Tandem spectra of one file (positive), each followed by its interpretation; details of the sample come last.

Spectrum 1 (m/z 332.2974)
81.0701[403] (C6H9+)
95.0856[430] (C7H11+)
98.0601[999] (C5H8NO+)
107.0856[147] (C8H11+)
109.1010[232] (C8H13+)
123.1166[147] (C9H15+)
140.1073[207] (C8H14NO+ (C14H24 lost))
149.0599[962]
154.1230[188] (C9H16NO+ (C13H22 lost))
332.2958[734] (precursor)
Annotation: Tentatively the lipid FA 18:3 amide of pyrrolidine (C22H37NO, [M+H]+). RT 422 s.

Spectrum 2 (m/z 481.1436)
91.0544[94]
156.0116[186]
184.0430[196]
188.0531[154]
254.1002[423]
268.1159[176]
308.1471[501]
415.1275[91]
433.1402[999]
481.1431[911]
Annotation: Neutral losses: CH4S to 433.1402. Fragments with one fitting formula: 91.0544 C7H7+. Formula candidates: C25H25N2O6S+ 0.14. RT 435 s.

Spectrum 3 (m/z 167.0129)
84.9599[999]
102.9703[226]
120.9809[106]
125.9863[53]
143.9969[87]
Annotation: Reads as inorganic or metal-containing ion. RT 391 s.

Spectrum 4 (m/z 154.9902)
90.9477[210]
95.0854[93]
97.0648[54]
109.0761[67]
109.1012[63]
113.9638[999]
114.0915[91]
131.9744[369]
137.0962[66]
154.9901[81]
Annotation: Reads as iron adduct ion (FeC4H7N2O+). RT 436 s.

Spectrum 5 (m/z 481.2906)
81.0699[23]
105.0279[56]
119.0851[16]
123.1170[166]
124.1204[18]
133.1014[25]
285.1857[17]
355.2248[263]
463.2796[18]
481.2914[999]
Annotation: Formula candidates: C25H41N2O7+ 0.53. If C25H41N2O7+: assigned ions: 463.2796 C25H39N2O6+, 355.2248 C18H31N2O5+, 285.1857 C19H25O2+, 133.1014 C10H13+, 123.1170 C9H15+, 119.0851 C9H11+, 81.0699 C6H9+. RT 383 s.

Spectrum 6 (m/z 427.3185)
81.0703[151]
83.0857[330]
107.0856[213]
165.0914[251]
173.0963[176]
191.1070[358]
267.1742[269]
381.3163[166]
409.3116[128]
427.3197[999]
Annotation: Fragments with one fitting formula: 107.0856 C8H11+, 83.0857 C6H11+, 81.0703 C6H9+. Formula candidates: C26H44NaO3+ 0.35. RT 452 s.

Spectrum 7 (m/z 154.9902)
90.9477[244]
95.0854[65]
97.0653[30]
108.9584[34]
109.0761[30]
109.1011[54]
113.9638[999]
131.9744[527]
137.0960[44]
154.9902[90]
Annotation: Reads as iron adduct ion (FeC4H7N2O+). RT 397 s.

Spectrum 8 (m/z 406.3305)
81.0701[60] (C6H9+)
95.0857[81] (C7H11+)
96.0440[40] (C5H6NO+)
121.1014[39] (C9H13+)
135.1174[40] (C10H15+)
177.9047[35]
360.3243[793] (C22H43NNaO+ (CH2O2 lost))
365.2086[128]
406.3315[999] (precursor)
Annotation: Ion formula probably C23H45NNaO3+. A better scan would help confirm this. RT 466 s.
Structure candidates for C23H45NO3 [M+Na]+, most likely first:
- Serinolamide A, CCCCCCCCCCCCCC=CCCC(=O)N(C)C(CO)COC 0.13
- other 0.87

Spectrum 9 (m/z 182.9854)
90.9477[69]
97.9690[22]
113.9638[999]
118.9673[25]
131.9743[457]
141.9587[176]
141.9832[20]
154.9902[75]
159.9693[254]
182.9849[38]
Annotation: Reads as inorganic or metal-containing ion. RT 397 s.

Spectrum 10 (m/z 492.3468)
90.9766[52]
119.0491[40]
163.1117[235] (C11H15O+)
175.1118[548] (C12H15O+)
193.1229[27]
213.0914[266] (C14H13O2+)
220.9349[36]
269.1539[813] (C18H21O2+)
288.9222[27]
325.2166[999] (C22H29O2+ (C10H17NO lost))
Annotation: Likely formula C32H42O3 ([M+NH4]+, ion C32H46NO3+). RT 454 s.
Structure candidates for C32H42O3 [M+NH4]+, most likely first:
- 1-[1,1-bis(4-butoxyphenyl)ethyl]-4-butoxybenzene, CCCCOc1ccc(C(C)(c2ccc(OCCCC)cc2)c2ccc(OCCCC)cc2)cc1 0.07
- CC(C)(C)c1ccc(O)c(Cc2cc(C(C)(C)C)cc(Cc3cc(C(C)(C)C)ccc3O)c2O)c1 0.05
- other 0.88

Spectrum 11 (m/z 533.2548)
228.1544[19]
471.1857[25]
471.2557[36] (C32H31N4+ (CH2O3 lost))
486.2032[29]
500.2210[106] (C32H28N4O2+•)
505.2607[55] (C32H33N4O2+ (CO lost))
515.2445[722] (C33H31N4O2+ (H2O lost))
518.2325[38]
533.2546[999] (precursor)
Annotation: Likely formula C33H32N4O3 ([M+H]+, ion C33H33N4O3+). Class: Tetrapyrroles and derivatives. RT 451 s.

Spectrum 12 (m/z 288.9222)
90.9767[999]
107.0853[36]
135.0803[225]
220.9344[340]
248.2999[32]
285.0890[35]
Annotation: Reads as inorganic or metal-containing ion. RT 375 s.

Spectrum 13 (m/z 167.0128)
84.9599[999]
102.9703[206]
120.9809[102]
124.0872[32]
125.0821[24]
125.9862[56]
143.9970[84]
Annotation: Reads as inorganic or metal-containing ion. RT 468 s.

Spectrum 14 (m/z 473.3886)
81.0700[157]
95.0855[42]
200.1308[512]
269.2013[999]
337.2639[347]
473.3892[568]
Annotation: Formula candidates: C33H49N2+ 0.74. If C33H49N2+: peaks explained: 337.2639 C23H33N2+, 269.2013 C18H25N2+, 95.0855 C7H11+, 81.0700 C6H9+. RT 439 s.

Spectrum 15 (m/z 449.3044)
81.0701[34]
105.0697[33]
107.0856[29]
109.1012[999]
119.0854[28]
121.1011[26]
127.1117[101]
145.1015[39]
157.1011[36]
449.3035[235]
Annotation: Formula candidates: C30H41O3+ 0.76. If C30H41O3+: main product ions: 127.1117 C8H15O+, 109.1012 C8H13+. RT 407 s.

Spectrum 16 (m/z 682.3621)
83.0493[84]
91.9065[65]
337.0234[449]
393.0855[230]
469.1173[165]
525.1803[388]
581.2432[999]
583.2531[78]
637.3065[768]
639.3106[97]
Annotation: Neutral losses: C2H7N to 637.3065. Fragments with one fitting formula: 83.0493 C5H7O+. RT 439 s.

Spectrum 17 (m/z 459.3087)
83.0857[123] (C6H11+)
93.0700[116] (C7H9+)
95.0855[105] (C7H11+)
107.0855[130] (C8H11+)
121.1015[107] (C9H13+)
149.1327[436] (C11H17+)
191.1069[210] (C12H15O2+)
219.2107[97] (C16H27+)
245.1535[111] (C16H21O2+)
315.2321[999] (C21H31O2+ (C7H12O3 lost))
Annotation: [M+H]+ of C28H42O5; a weak lead is Chaxine B, CC(C)C(C)C=CC(C)C1CCC2C(=CC(=O)OC3(C)CCC(O)CC3=O)C(=O)CCC21C or something close to it. Class: Prenol lipids. RT 406 s.
Structure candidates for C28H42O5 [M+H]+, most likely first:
- Chaxine B, CC(C)C(C)C=CC(C)C1CCC2C(=CC(=O)OC3(C)CCC(O)CC3=O)C(=O)CCC21C 0.41
- CC(C)C(C)C=CC(C)C1CCC2C(=CC(=O)OC3CCC(C)(O)C(=O)C3)C(=O)CCC21C 0.16
- other 0.43

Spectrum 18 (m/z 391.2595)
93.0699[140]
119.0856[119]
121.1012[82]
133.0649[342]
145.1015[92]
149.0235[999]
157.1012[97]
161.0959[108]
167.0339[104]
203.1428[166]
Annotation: Fragments with one fitting formula: 157.1012 C12H13+, 145.1015 C11H13+, 121.1012 C9H13+, 119.0856 C9H11+, 93.0699 C7H9+. RT 410 s.

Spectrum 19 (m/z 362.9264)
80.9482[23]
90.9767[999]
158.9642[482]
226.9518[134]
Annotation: Reads as salt cluster ion (C5H5O10Na6+). RT 434 s.

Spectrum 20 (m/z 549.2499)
421.2384[34]
447.1812[35] (C28H23N4O2+ (C5H10O2 lost))
461.1960[103] (C29H25N4O2+ (C4H8O2 lost))
476.2210[311]
477.2640[50] (C31H33N4O+ (C2O3 lost))
488.2198[40] (C31H28N4O2+•)
493.2623[26] (C31H33N4O2+ (C2O2 lost))
503.2444[315] (C32H31N4O2+ (CH2O2 lost))
521.2550[337] (C32H33N4O3+ (CO lost))
549.2500[999] (precursor)
Annotation: Ion formula probably C33H33N4O4+. A better scan would help confirm this. RT 460 s.
Structure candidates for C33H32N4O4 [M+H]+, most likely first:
- C=Cc1c(C)c2cc3nc4c5c6nc(cc7[nH]c(cc1[nH]2)c(C)c7CC)C(C)=C6C(=O)OC5(O)C(=O)CCC4C3C 0.22
- C=CC1=C(C)c2cc3[nH]c(c4c5[nH]c(cc6nc(cc1n2)C(C)=C6CC)c(C)c5C(=O)OC4=O)C(CCC=O)C3C (in silico) 0.03
- other 0.75

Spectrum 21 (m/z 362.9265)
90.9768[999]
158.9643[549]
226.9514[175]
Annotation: Reads as inorganic or metal-containing ion. RT 464 s.

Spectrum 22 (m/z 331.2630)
81.0701[216] (C6H9+)
91.0543[208] (C7H7+)
93.0700[187] (C7H9+)
95.0855[283] (C7H11+)
105.0700[208] (C8H9+)
107.0856[194] (C8H11+)
119.0856[236] (C9H11+)
121.1012[231] (C9H13+)
133.1010[200] (C10H13+ (C12H22O2 lost))
331.2635[999] (precursor)
Annotation: Tentatively the lipid FA 22:5 (C22H34O2, [M+H]+). RT 438 s.

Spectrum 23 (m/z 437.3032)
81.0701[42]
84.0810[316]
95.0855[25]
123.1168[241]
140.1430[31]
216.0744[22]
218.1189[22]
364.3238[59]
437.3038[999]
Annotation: Fragments with one fitting formula: 140.1430 C9H18N+, 123.1168 C9H15+, 95.0855 C7H11+, 84.0810 C5H10N+, 81.0701 C6H9+. Formula candidates: C24H41N2O5+ 0.09. RT 409 s.

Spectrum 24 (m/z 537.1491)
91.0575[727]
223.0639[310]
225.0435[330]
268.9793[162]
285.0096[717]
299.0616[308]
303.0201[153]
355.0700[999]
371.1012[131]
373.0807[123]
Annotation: Reads as siloxane background ion. RT 454 s.

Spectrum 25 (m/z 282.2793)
81.0701[282] (C6H9+)
83.0857[557] (C6H11+ (C12H25NO lost))
95.0856[344] (C7H11+ (C11H25NO lost))
97.1013[501] (C7H13+ (C11H23NO lost))
111.1169[236] (C8H15+ (C10H21NO lost))
121.1012[213] (C9H13+ (C9H23NO lost))
135.1168[248] (C10H15+ (C8H21NO lost))
247.2422[385] (C18H31+ (H2O + NH3 lost))
265.2527[286] (C18H33O+ (NH3 lost))
282.2792[999] (precursor)
Annotation: Tentatively the lipid FA 18:1 amide (C18H35NO, [M+H]+). RT 408 s.

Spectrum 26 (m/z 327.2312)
93.0700[357] (C7H9+)
95.0857[380] (C7H11+)
105.0702[334] (C8H9+)
107.0856[377] (C8H11+)
135.0801[345] (C9H11O+ (C13H20O lost))
145.1013[658] (C11H13+ (C11H18O2 lost))
163.1118[612] (C11H15O+ (C11H16O lost))
205.1586[314] (C14H21O+ (C8H10O lost))
286.3103[411]
327.2319[999] (precursor)
Annotation: Likely formula C22H30O2 ([M+H]+, ion C22H31O2+). RT 385 s.

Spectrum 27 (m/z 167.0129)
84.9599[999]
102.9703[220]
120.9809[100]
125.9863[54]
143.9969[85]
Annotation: Reads as inorganic or metal-containing ion. RT 430 s.

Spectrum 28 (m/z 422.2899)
83.0856[32]
109.1013[403] (C8H13+)
113.0962[47] (C7H13O+)
127.1118[999] (C8H15O+)
149.0234[485] (C8H5O3+)
Annotation: Ion formula probably C24H40NO5+. RT 403 s.

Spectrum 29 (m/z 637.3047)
83.0493[133] (C5H7O+)
147.1169[190] (C11H15+)
239.0469[94] (C11H12O4P+)
337.0238[614] (C11H15O8P2+)
393.0865[269] (C15H23O8P2+)
413.0545[38]
469.1176[168] (C21H27O8P2+ (C12H24 lost))
525.1802[521] (C25H35O8P2+ (C8H16 lost))
581.2430[999] (C29H43O8P2+ (C4H8 lost))
637.3055[312] (precursor)
Annotation: Ion formula probably C33H51O8P2+. Class: Organic phosphoric acids and derivatives. RT 438 s.

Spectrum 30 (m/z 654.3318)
83.0493[87] (C5H7O+)
147.1168[128] (C11H15+)
239.0468[69] (C11H12O4P+)
337.0238[453] (C11H15O8P2+)
393.0864[243] (C15H23O8P2+)
413.0543[27]
469.1175[149] (C21H27O8P2+ (C12H27N lost))
525.1802[495] (C25H35O8P2+ (C8H19N lost))
581.2430[999] (C29H43O8P2+ (C4H11N lost))
637.3055[773] (C33H51O8P2+ (NH3 lost))
Annotation: [M+NH4]+ of C33H50O8P2; best candidate, uncertain: CC(C)(C)c1ccc(OP2(=O)OCC3(CO2)COP(=O)(Oc2ccc(C(C)(C)C)cc2C(C)(C)C)OC3)c(C(C)(C)C)c1. Class: Organic phosphoric acids and derivatives. RT 438 s.
Structure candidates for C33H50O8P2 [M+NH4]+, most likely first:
- CC(C)(C)c1ccc(OP2(=O)OCC3(CO2)COP(=O)(Oc2ccc(C(C)(C)C)cc2C(C)(C)C)OC3)c(C(C)(C)C)c1 0.66
- other 0.34

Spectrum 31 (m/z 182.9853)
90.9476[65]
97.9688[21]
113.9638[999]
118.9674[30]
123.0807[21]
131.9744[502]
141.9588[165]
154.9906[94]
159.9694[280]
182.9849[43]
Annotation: Reads as inorganic or metal-containing ion. RT 427 s.

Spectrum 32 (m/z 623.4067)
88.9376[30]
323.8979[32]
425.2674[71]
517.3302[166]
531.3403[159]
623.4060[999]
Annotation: Ion formula probably C40H56NaO4+. RT 482 s.
Structure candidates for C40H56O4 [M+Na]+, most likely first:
- violaxanthin, CC(C=CC=C(C)C=CC12OC1(C)CC(O)CC2(C)C)=CC=CC=C(C)C=CC=C(C)C=CC12OC1(C)CC(O)CC2(C)C 0.33
- other 0.67

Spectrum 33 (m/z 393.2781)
95.0491[289] (C6H7O+)
105.0699[496] (C8H9+)
116.0526[338]
119.0855[406] (C9H11+)
145.1013[283] (C11H13+)
147.1170[449] (C11H15+)
172.1156[425]
205.1588[999] (C14H21O+ (C13H16O lost))
218.1670[292] (C15H22O+•)
393.2755[283] (precursor)
Annotation: Ion formula probably C27H37O2+. RT 476 s.

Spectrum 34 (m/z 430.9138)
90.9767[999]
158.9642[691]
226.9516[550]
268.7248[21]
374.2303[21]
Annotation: Reads as salt cluster ion (C6H6O12Na7+). RT 468 s.

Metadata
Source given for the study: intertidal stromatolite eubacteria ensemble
MS platform: Q Exactive
Preparation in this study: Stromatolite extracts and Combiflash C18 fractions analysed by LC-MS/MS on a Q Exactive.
This injection: setting: intertidal pool
Study: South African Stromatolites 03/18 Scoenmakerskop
